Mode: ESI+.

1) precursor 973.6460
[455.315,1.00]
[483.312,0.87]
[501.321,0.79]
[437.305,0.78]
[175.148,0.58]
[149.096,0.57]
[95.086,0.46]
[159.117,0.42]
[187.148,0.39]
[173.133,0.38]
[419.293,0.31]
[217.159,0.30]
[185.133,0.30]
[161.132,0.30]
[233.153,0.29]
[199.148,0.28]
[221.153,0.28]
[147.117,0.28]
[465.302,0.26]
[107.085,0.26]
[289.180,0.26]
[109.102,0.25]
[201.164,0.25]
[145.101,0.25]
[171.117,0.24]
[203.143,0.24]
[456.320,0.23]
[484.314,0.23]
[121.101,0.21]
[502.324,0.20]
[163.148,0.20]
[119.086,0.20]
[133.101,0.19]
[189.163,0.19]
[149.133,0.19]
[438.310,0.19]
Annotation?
Low-mass fragments fit 173.133 C13H17+, 171.117 C13H15+, 163.148 C12H19+, 161.132 C12H17+, 159.117 C12H15+, 149.133 C11H17+, 149.096 C10H13O+, 147.117 C11H15+, 145.101 C11H13+, 119.086 C9H11+, 109.102 C8H13+, 107.085 C8H11+, 95.086 C7H11+. It comes off at 4.7 min.

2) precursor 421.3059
[403.296,1.00] "C24H39N2O3+"
[114.091,0.62] "C6H12NO+"
[404.299,0.33]
[131.118,0.28] "C6H15N2O+"
[273.185,0.18] "C18H25O2+"
[175.076,0.18] "C11H11O2+"
[344.259,0.17] "C22H34NO2+"
[67.055,0.17] "C5H7+"
[81.070,0.16] "C6H9+"
[147.081,0.16] "C10H11O+"
[245.190,0.15] "C17H25O+"
[72.081,0.14] "C4H10N+"
[95.086,0.14] "C7H11+"
[255.174,0.14]
[163.075,0.13] "C10H11O2+"
[109.101,0.12] "C8H13+"
[151.075,0.11] "C9H11O2+"
[149.096,0.11] "C10H13O+"
[70.066,0.10] "C4H8N+"
[157.100,0.09] "C12H13+"
[69.070,0.09] "C5H9+"
[119.086,0.08] "C9H11+"
[227.180,0.08] "C17H23+"
[175.112,0.08] "C12H15O+"
[421.304,0.08] "C24H41N2O4+ (precursor)"
[145.101,0.08] "C11H13+"
[185.133,0.08] "C14H17+"
[133.101,0.08]
[361.285,0.07] "C22H37N2O2+"
[107.086,0.07] "C8H11+"
[121.101,0.07]
[171.117,0.07] "C13H15+"
[161.096,0.07] "C11H13O+"
[93.070,0.06] "C7H9+"
[185.096,0.06] "C13H13O+"
[123.117,0.06] "C9H15+"
What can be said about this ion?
C24H41N2O4+; most likely C24H40N2O4 as [M+H]+. No structure assigned. It comes off at 4.7 min.

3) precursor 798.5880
[391.284,1.00] "C24H39O4+"
[373.274,0.80] "C24H37O3+"
[309.257,0.59] "C23H33+"
[355.263,0.52] "C24H35O2+"
[392.288,0.22]
[374.277,0.18]
[337.252,0.18] "C24H33O+"
[310.260,0.12]
[145.101,0.11] "C11H13+"
[356.267,0.11]
[319.242,0.05] "C24H31+"
[149.133,0.05] "C11H17+"
[215.180,0.04] "C16H23+"
[338.256,0.04]
[245.154,0.03]
[213.164,0.03]
[201.164,0.02]
[327.267,0.02]
[199.148,0.02]
[147.117,0.02]
[255.175,0.02]
What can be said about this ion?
Likely 12-Ketolithocholic acid, CC(CCC(=O)O)C1CCC2C3CCC4CC(O)CCC4(C)C3CC(=O)C12C or a close isomer (C24H38O4, [2M+NH4]+). This ion alone may not settle the call. It comes off at 4.7 min.

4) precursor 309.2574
[309.257,1.00] "C23H33+ (precursor)"
[145.101,0.52] "C11H13+"
[149.133,0.19] "C11H17+"
[81.070,0.12] "C6H9+"
[201.164,0.12] "C15H21+"
[199.148,0.11] "C15H19+"
[107.086,0.11] "C8H11+"
[95.086,0.11] "C7H11+"
[113.060,0.10]
[147.117,0.09] "C11H15+"
[93.070,0.09] "C7H9+"
[161.133,0.08] "C12H17+"
[215.180,0.08] "C16H23+"
[109.101,0.07] "C8H13+"
[227.180,0.07] "C17H23+"
[121.101,0.07]
[213.164,0.07] "C16H21+"
[105.070,0.06] "C8H9+"
[159.117,0.06] "C12H15+"
[119.086,0.06] "C9H11+"
[135.117,0.06] "C10H15+"
[146.105,0.06]
[67.055,0.06] "C5H7+"
[291.195,0.05]
[133.101,0.05]
[69.070,0.04] "C5H9+"
[277.216,0.04]
[83.086,0.04] "C6H11+"
[276.203,0.03]
[109.065,0.03]
[131.086,0.03] "C10H11+"
[157.101,0.03] "C12H13+"
[173.133,0.03] "C13H17+"
[79.055,0.03] "C6H7+"
[187.148,0.03] "C14H19+"
[85.065,0.03]
Which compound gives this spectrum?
Ion formula probably C23H33+. It comes off at 4.7 min.

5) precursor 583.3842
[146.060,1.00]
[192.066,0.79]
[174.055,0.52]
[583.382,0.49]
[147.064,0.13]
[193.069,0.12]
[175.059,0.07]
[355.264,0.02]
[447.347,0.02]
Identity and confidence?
Composition C30H56NaO9+; not identified further. This ion alone may not settle the call. Some main peaks are unassigned, so the spectrum may be mixed. It comes off at 4.8 min.

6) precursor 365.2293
[365.230,1.00] "C19H34NaO5+ (precursor)"
[347.220,0.28] "C19H32NaO4+"
[348.223,0.06]
[301.132,0.02]
[95.086,0.02] "C7H11+"
[81.070,0.02] "C6H9+"
[133.101,0.01]
[124.955,0.01]
[157.101,0.01] "C12H13+"
[109.101,0.01] "C8H13+"
[121.101,0.01]
[107.993,0.01]
[93.070,0.01]
[107.086,0.01]
[57.070,0.01]
[69.070,0.01]
[67.055,0.01]
[162.091,0.01]
[319.143,0.01]
[119.085,0.01]
[348.290,0.01]
What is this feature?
Ion formula probably C19H34NaO5+. It comes off at 4.8 min.

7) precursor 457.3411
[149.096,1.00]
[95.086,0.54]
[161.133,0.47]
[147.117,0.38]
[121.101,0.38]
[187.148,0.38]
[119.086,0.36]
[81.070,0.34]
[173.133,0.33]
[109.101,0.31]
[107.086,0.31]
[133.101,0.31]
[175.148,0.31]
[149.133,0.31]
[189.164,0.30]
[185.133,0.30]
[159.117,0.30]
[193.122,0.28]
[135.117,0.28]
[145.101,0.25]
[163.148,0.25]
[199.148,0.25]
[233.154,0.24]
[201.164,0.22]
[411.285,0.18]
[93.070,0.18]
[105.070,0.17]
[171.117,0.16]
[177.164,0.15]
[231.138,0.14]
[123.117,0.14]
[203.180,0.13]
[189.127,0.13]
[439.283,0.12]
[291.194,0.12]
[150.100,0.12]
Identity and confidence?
Low-mass fragments fit 173.133 C13H17+, 171.117 C13H15+, 163.148 C12H19+, 161.133 C12H17+, 159.117 C12H15+, 149.133 C11H17+, 149.096 C10H13O+, 147.117 C11H15+, 145.101 C11H13+, 135.117 C10H15+, 123.117 C9H15+, 119.086 C9H11+, 109.101 C8H13+, 107.086 C8H11+, 105.070 C8H9+, 95.086 C7H11+, 93.070 C7H9+, 81.070 C6H9+. Tentative formulas, best first: C28H45N2O3+ 0.30. It comes off at 4.8 min.

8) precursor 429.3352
[118.086,1.00]
[95.086,0.44] "C7H11+"
[81.070,0.35] "C6H9+"
[109.101,0.31] "C8H13+"
[107.086,0.30] "C8H11+"
[149.096,0.30] "C10H13O+"
[411.322,0.28]
[147.117,0.28] "C11H15+"
[159.117,0.26] "C12H15+"
[161.133,0.25] "C12H17+"
[135.117,0.25] "C10H15+"
[121.101,0.22]
[69.070,0.21] "C5H9+"
[255.212,0.21] "C19H27+"
[145.101,0.21] "C11H13+"
[133.101,0.21]
[119.085,0.21] "C9H11+"
[93.070,0.19] "C7H9+"
[83.086,0.18] "C6H11+"
[135.080,0.16] "C9H11O+"
[123.117,0.15] "C9H15+"
[149.133,0.15] "C11H17+"
[173.133,0.14] "C13H17+"
[105.070,0.14] "C8H9+"
[67.055,0.14] "C5H7+"
[187.149,0.14] "C14H19+"
[97.101,0.14] "C7H13+"
[150.100,0.13]
[412.328,0.13]
[163.148,0.13] "C12H19+"
[189.127,0.12] "C13H17O+"
[213.164,0.12] "C16H21+"
[131.085,0.11] "C10H11+"
[175.148,0.11] "C13H19+"
[157.101,0.11] "C12H13+"
[175.112,0.10] "C12H15O+"
Which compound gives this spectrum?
Composition C28H45O3+; not identified further. It comes off at 4.8 min.

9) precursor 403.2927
[403.294,1.00] "C24H39N2O3+ (precursor)"
[81.070,0.70] "C6H9+"
[114.091,0.66] "C6H12NO+"
[95.086,0.44] "C7H11+"
[67.055,0.44] "C5H7+"
[131.118,0.37] "C6H15N2O+"
[109.101,0.34] "C8H13+"
[175.076,0.32] "C11H11O2+"
[147.081,0.32] "C10H11O+"
[69.070,0.29] "C5H9+"
[344.257,0.27] "C22H34NO2+"
[273.185,0.26] "C18H25O2+"
[163.076,0.26] "C10H11O2+"
[121.101,0.26]
[107.085,0.23] "C8H11+"
[123.117,0.23] "C9H15+"
[119.086,0.23] "C9H11+"
[93.070,0.23] "C7H9+"
[59.061,0.22] "C2H7N2+"
[135.117,0.20] "C10H15+"
[245.189,0.18] "C17H25O+"
[266.284,0.17] "C18H36N+"
[145.101,0.17] "C11H13+"
[135.081,0.17] "C9H11O+"
[147.117,0.17] "C11H15+"
[62.061,0.17] "C2H8NO+"
[157.101,0.17] "C12H13+"
[105.070,0.16] "C8H9+"
[255.174,0.16] "C18H23O+"
[151.075,0.16] "C9H11O2+"
[72.081,0.16] "C4H10N+"
[171.117,0.15] "C13H15+"
[149.132,0.15] "C11H17+"
[175.112,0.15] "C12H15O+"
[187.148,0.15] "C14H19+"
[91.054,0.14] "C7H7+"
Best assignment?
Ion formula probably C24H39N2O3+. This ion alone may not settle the call. It comes off at 4.8 min.

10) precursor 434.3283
[119.086,1.00] "C9H11+"
[120.089,0.61]
[135.080,0.37] "C9H11O+"
[136.084,0.21]
[107.086,0.12] "C8H11+"
[69.034,0.08] "C4H5O+"
[108.089,0.04]
[129.055,0.04] "C6H9O3+"
[121.092,0.04]
[147.065,0.03]
[83.049,0.03]
[111.044,0.02]
[81.070,0.02]
[282.141,0.02]
[416.213,0.02]
[85.029,0.02]
[159.117,0.02]
[133.065,0.02]
[397.310,0.02]
What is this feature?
Ion formula probably C26H44NO4+. This scan alone may not settle the call. It comes off at 4.8 min.

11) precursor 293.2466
[95.086,1.00] "C7H11+"
[81.070,0.99] "C6H9+"
[67.055,0.68] "C5H7+"
[109.101,0.47] "C8H13+"
[123.117,0.24] "C9H15+"
[121.101,0.18]
[107.086,0.17] "C8H11+"
[93.070,0.16] "C7H9+"
[293.247,0.16] "C19H33O2+ (precursor)"
[69.070,0.16] "C5H9+"
[137.133,0.15] "C10H17+"
[135.117,0.15] "C10H15+"
[173.133,0.13]
[83.086,0.11] "C6H11+"
[159.117,0.11] "C12H15+"
[79.055,0.10] "C6H7+"
[131.086,0.10] "C10H11+"
[133.101,0.10]
[119.085,0.10] "C9H11+"
[275.201,0.10]
[149.133,0.09] "C11H17+"
[147.117,0.09] "C11H15+"
[151.112,0.09] "C10H15O+"
[55.055,0.09] "C4H7+"
[187.148,0.09]
[243.210,0.09] "C18H27+"
[96.089,0.08]
[161.133,0.08] "C12H17+"
[260.176,0.08]
[261.221,0.07] "C18H29O+"
[82.073,0.07]
[97.101,0.07] "C7H13+"
[145.101,0.07] "C11H13+"
[149.096,0.07] "C10H13O+"
[105.070,0.06] "C8H9+"
[91.054,0.06] "C7H7+"
What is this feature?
Tentatively the lipid FA 18:3 methyl ester (C19H32O2, [M+H]+). It comes off at 4.8 min.

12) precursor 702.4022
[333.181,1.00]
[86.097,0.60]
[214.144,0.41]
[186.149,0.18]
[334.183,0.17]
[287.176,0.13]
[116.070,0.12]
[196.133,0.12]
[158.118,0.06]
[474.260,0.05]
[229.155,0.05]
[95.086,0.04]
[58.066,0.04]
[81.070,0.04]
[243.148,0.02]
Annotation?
Low-mass fragments fit 116.070 C5H10NO2+, 86.097 C5H12N+. Often a marker: 86.097 (leucine or isoleucine immonium); isomers are possible. It comes off at 4.8 min.

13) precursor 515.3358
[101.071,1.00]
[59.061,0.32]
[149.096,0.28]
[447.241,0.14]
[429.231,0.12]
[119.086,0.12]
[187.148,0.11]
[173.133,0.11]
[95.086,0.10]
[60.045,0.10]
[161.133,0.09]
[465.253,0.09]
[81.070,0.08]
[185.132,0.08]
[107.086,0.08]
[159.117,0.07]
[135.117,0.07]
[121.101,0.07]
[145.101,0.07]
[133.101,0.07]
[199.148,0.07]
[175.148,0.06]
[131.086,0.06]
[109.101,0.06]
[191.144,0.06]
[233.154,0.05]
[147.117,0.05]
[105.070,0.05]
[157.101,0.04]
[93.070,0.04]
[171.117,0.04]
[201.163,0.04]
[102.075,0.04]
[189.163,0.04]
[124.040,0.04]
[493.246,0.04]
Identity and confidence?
Composition C31H47O6+; not identified further. This scan alone may not settle the call. Some main peaks are unassigned, so the spectrum may be mixed. It comes off at 4.8 min.

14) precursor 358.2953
[81.070,1.00] "C6H9+"
[95.086,0.89] "C7H11+"
[109.101,0.77] "C8H13+"
[135.117,0.75] "C10H15+"
[121.101,0.71]
[293.211,0.64]
[305.246,0.64]
[107.086,0.63] "C8H11+"
[149.097,0.51] "C10H13O+"
[147.117,0.50] "C11H15+"
[93.070,0.50] "C7H9+"
[83.086,0.41] "C6H11+"
[69.070,0.41] "C5H9+"
[67.055,0.40] "C5H7+"
[133.101,0.39]
[119.085,0.36] "C9H11+"
[275.201,0.36]
[97.101,0.36] "C7H13+"
[161.133,0.33] "C12H17+"
[149.132,0.32] "C11H17+"
[131.085,0.32] "C10H11+"
[79.055,0.31] "C6H7+"
[97.065,0.28] "C6H9O+"
[263.200,0.28] "C17H27O2+"
[145.101,0.28] "C11H13+"
[125.096,0.27] "C8H13O+"
[105.070,0.25] "C8H9+"
[159.117,0.25] "C12H15+"
[55.055,0.24] "C4H7+"
[123.117,0.24] "C9H15+"
[175.112,0.22] "C12H15O+"
[295.227,0.21] "C18H31O3+"
[137.096,0.20] "C9H13O+"
[221.154,0.20]
[109.065,0.20] "C7H9O+"
[175.148,0.19] "C13H19+"
What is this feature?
C20H40NO4+; most likely C20H36O4 as [M+NH4]+. No structure assigned. This scan alone may not settle the call. It comes off at 4.9 min.

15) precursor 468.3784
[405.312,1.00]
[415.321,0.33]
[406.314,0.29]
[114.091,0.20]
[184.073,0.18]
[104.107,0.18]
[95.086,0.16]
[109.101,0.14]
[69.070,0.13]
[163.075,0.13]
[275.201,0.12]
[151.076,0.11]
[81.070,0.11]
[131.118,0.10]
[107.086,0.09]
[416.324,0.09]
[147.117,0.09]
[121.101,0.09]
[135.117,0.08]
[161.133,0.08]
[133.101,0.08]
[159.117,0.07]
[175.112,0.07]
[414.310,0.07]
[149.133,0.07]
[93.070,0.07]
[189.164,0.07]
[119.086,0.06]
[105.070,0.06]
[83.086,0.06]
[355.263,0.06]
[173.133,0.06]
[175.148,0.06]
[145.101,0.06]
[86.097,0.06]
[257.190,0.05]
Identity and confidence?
Low-mass fragments fit 173.133 C13H17+, 161.133 C12H17+, 159.117 C12H15+, 149.133 C11H17+, 147.117 C11H15+, 145.101 C11H13+, 135.117 C10H15+, 119.086 C9H11+, 109.101 C8H13+, 107.086 C8H11+, 105.070 C8H9+, 104.107 C5H14NO+, 95.086 C7H11+, 93.070 C7H9+, 86.097 C5H12N+, 83.086 C6H11+, 81.070 C6H9+, 69.070 C5H9+. Often a marker: 104.107 (choline); isomers are possible. It comes off at 4.9 min.

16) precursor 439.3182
[299.258,1.00] "C18H35O3+"
[95.086,0.27] "C7H11+"
[121.101,0.24]
[177.164,0.23] "C13H21+"
[109.101,0.20] "C8H13+"
[128.107,0.19]
[81.070,0.19] "C6H9+"
[57.070,0.13] "C4H9+"
[69.070,0.13] "C5H9+"
[133.101,0.12]
[439.322,0.12] "C29H43O3+ (precursor)"
[71.086,0.11] "C5H11+"
[149.096,0.11] "C10H13O+"
[119.086,0.11] "C9H11+"
[107.086,0.11] "C8H11+"
[135.117,0.10] "C10H15+"
[123.117,0.10] "C9H15+"
[147.117,0.09] "C11H15+"
[149.133,0.09] "C11H17+"
[189.164,0.08] "C14H21+"
[155.011,0.08]
[86.097,0.08]
[187.148,0.08] "C14H19+"
[85.101,0.08] "C6H13+"
[161.133,0.08] "C12H17+"
[173.132,0.07] "C13H17+"
[145.134,0.07]
[83.086,0.07] "C6H11+"
[93.070,0.07] "C7H9+"
[159.117,0.07] "C12H15+"
[98.984,0.07]
[97.101,0.06] "C7H13+"
[145.101,0.06] "C11H13+"
[175.148,0.06] "C13H19+"
[201.164,0.06] "C15H21+"
[67.055,0.06] "C5H7+"
Best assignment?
Ion formula probably C29H43O3+. It comes off at 4.9 min.

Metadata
Species: Mus musculus
Instrument: Q Exactive
Study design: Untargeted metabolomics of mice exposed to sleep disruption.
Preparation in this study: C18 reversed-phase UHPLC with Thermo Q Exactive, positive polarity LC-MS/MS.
Strain: C57BL/6N
Treatment: sleep disruption (group not specified)
Method: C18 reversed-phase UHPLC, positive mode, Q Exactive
Dataset: ONR MouseStudy
Repository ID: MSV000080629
